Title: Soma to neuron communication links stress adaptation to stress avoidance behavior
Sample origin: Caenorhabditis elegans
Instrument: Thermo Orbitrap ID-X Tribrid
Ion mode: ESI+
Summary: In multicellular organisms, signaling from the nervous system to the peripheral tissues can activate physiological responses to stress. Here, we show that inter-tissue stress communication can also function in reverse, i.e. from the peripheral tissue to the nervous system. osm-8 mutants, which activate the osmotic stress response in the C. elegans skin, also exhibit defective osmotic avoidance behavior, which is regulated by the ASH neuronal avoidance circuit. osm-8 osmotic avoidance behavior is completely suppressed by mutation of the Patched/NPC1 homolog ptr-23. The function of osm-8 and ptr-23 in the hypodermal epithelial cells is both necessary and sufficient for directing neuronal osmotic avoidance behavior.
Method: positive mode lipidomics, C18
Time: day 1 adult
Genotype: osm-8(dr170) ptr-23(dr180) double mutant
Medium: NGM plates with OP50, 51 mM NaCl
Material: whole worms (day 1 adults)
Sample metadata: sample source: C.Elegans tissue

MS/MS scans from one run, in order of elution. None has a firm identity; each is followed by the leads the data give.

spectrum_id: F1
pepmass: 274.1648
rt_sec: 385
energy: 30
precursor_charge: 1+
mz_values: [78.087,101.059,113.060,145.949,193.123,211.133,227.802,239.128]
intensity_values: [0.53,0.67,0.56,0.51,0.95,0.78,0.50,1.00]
Likely formula C13H20O5 ([M+NH4]+, ion C13H24NO5+).
Peak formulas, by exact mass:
- m/z 211.133 C12H19O3+ (loss of CH5NO2)
- m/z 193.123 C12H17O2+ (loss of CH7NO3)
- m/z 113.060 C6H9O2+
- m/z 101.059 C5H9O2+

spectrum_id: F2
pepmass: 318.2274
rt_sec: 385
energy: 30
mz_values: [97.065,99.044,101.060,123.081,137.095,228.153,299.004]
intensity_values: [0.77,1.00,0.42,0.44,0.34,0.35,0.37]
Best ion formula, uncertain: C16H32NO5+. The spectrum may be mixed.
Peak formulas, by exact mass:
- m/z 137.095 C9H13O+
- m/z 123.081 C8H11O+
- m/z 101.060 C5H9O2+
- m/z 99.044 C5H7O2+
- m/z 97.065 C6H9O+

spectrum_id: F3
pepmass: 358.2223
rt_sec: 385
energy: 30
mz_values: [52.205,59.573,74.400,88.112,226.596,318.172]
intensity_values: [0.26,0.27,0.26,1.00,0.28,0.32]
Best ion formula, uncertain: C18H32NO6+. Another ion of the same compound would help confirm this. Some main peaks are unassigned, so the spectrum may be mixed. The spectrum may be mixed.

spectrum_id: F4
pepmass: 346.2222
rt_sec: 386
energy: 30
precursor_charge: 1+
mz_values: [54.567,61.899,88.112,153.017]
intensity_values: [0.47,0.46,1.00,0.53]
Best ion formula, uncertain: C17H32NO6+. A better scan would help confirm this. Some main peaks are unassigned, so the spectrum may be mixed.

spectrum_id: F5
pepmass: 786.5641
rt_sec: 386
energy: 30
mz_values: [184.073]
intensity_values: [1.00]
Best ion formula, uncertain: C43H81NO9P+.
Peak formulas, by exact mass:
- m/z 184.073 C5H15NO4P+

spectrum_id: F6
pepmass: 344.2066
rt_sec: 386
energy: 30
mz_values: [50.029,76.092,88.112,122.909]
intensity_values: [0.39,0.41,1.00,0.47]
Best ion formula, uncertain: C17H30NO6+. Another ion of the same compound would help confirm this. Some main peaks are unassigned, so the spectrum may be mixed. The spectrum may be mixed.

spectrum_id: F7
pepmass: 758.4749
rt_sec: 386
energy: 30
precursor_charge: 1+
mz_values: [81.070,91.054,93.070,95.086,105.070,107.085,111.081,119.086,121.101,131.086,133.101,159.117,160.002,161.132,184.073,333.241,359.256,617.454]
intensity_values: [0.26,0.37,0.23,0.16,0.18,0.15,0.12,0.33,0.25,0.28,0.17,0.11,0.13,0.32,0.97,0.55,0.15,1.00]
The ion is C43H69NO8P+.
Peak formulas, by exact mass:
- m/z 184.073 C5H15NO4P+
- m/z 161.132 C12H17+
- m/z 159.117 C12H15+
- m/z 133.101 C10H13+
- m/z 131.086 C10H11+
- m/z 121.101 C9H13+
- m/z 119.086 C9H11+
- m/z 111.081 C7H11O+
- m/z 107.085 C8H11+
- m/z 105.070 C8H9+
- m/z 95.086 C7H11+
- m/z 93.070 C7H9+
- m/z 91.054 C7H7+
- m/z 81.070 C6H9+

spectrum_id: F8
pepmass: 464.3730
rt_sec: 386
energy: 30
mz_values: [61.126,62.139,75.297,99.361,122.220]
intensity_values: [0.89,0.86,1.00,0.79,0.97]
Best ion formula, uncertain: C28H50NO4+. A better scan would help confirm this. Some main peaks are unassigned, so the spectrum may be mixed. The spectrum may be mixed.

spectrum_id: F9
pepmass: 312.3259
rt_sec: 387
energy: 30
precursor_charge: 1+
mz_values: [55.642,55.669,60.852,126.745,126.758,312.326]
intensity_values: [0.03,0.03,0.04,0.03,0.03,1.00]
Best ion formula, uncertain: C20H42NO+. A better scan would help confirm this.

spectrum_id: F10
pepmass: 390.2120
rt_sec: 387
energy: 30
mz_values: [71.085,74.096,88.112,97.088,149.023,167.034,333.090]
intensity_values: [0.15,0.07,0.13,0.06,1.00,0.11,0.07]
Best ion formula, uncertain: C18H32NO8+. This spectrum alone may not be enough to confirm it. The spectrum may be mixed.
Peak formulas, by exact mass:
- m/z 167.034 C8H7O4+
- m/z 149.023 C8H5O3+
- m/z 71.085 C5H11+

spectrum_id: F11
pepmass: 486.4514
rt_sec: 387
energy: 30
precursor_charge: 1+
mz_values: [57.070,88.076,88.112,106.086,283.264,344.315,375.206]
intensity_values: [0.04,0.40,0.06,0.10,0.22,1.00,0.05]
Best ion formula, uncertain: C29H60NO4+.
Peak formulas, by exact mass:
- m/z 344.315 C20H42NO3+
- m/z 283.264 C18H35O2+
- m/z 106.086 C4H12NO2+
- m/z 88.112 C5H14N+
- m/z 88.076 C4H10NO+
- m/z 57.070 C4H9+

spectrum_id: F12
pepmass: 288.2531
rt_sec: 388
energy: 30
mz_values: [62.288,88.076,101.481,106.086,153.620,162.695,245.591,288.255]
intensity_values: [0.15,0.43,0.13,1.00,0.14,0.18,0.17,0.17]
Likely Lauryl diethanolamide, CCCCCCCCCCCC(=O)N(CCO)CCO or a close isomer (C16H33NO3, [M+H]+). The spectrum may be mixed.
Peak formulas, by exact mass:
- m/z 288.255 precursor
- m/z 106.086 C4H12NO2+
- m/z 88.076 C4H10NO+
Candidates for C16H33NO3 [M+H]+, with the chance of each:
- 0.44 Lauryl diethanolamide, CCCCCCCCCCCC(=O)N(CCO)CCO
- 0.56 other

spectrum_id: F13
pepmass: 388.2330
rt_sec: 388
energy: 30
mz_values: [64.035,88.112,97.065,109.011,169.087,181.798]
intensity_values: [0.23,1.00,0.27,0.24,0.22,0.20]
Best ion formula, uncertain: C19H34NO7+. Another ion of the same compound would help confirm this. The spectrum may be mixed.
Peak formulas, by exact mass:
- m/z 97.065 C6H9O+
- m/z 88.112 C5H14N+

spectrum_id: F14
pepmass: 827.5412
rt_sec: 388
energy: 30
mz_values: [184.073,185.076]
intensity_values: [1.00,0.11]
Lipid PC 40:10 (C48H76NO8P, [M+H]+); chains and positions are not fixed. What was isolated is the M+1 isotope of that ion.

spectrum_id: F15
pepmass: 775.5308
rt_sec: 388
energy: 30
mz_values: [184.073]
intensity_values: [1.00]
A weak lead: PS 35:2, C41H76NO10P, [M+H]+. What was isolated is the M+1 isotope of that ion.

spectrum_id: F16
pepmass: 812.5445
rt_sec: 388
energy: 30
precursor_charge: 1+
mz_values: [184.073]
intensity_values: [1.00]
The ion is C44H79NO10P+. Likely class: Glycerophospholipids. A better scan would help confirm this.
Peak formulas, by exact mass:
- m/z 184.073 C5H15NO4P+

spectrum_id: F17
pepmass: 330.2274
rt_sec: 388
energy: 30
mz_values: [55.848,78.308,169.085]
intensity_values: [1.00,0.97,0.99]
Best ion formula, uncertain: C17H32NO5+. A better scan would help confirm this. The spectrum may be mixed.

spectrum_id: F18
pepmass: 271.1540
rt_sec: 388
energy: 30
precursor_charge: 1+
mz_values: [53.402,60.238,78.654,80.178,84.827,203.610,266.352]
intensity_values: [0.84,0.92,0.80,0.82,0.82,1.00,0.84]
Best ion formula, uncertain: C14H23O5+. Another ion of the same compound would help confirm this. Some main peaks are unassigned, so the spectrum may be mixed. The spectrum may be mixed.

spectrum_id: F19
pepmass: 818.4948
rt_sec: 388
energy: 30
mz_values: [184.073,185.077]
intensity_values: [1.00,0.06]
A weak lead: PS 39:8, C45H72NO10P, [M+H]+. The spectrum may be mixed.
Peak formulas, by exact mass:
- m/z 184.073 C5H15NO4P+

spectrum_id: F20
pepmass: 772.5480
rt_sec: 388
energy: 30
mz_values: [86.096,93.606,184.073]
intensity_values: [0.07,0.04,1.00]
Likely the lipid PC 34:3;O (C42H78NO9P, [M+H]+).
Peak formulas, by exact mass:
- m/z 184.073 C5H15NO4P+
- m/z 86.096 C5H12N+

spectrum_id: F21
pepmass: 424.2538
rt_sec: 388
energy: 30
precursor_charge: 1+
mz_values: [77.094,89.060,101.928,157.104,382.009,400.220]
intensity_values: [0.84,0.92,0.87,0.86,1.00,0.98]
Best ion formula, uncertain: C19H38NO9+. Another ion of the same compound would help confirm this. Some main peaks are unassigned, so the spectrum may be mixed.

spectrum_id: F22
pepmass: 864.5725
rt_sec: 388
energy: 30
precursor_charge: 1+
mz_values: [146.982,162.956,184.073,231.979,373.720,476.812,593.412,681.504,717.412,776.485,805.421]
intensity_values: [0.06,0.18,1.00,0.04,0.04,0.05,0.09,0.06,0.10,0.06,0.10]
Best ion formula, uncertain: C48H83NO10P+. A better scan would help confirm this.
Peak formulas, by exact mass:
- m/z 776.485 C43H71NO9P+ (loss of C5H12O)
- m/z 681.504 C36H74O9P+
- m/z 184.073 C5H15NO4P+

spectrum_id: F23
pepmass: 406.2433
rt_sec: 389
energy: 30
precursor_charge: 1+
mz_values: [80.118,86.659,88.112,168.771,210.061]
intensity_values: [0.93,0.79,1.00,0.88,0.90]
Best ion formula, uncertain: C19H36NO8+. A better scan would help confirm this. Some main peaks are unassigned, so the spectrum may be mixed.

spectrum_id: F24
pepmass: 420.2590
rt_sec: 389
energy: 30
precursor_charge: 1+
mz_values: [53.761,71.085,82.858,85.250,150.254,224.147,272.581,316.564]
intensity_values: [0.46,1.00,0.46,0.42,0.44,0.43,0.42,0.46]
Best ion formula, uncertain: C20H38NO8+. A better scan would help confirm this. Some main peaks are unassigned, so the spectrum may be mixed.

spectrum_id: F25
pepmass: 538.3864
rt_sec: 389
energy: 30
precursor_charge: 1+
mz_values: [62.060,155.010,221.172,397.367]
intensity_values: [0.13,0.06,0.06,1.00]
A weak lead: LPE 22:0, C27H56NO7P, [M+H]+.
Peak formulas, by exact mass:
- m/z 397.367 C25H49O3+
- m/z 155.010 C3H8O5P+
- m/z 62.060 C2H8NO+
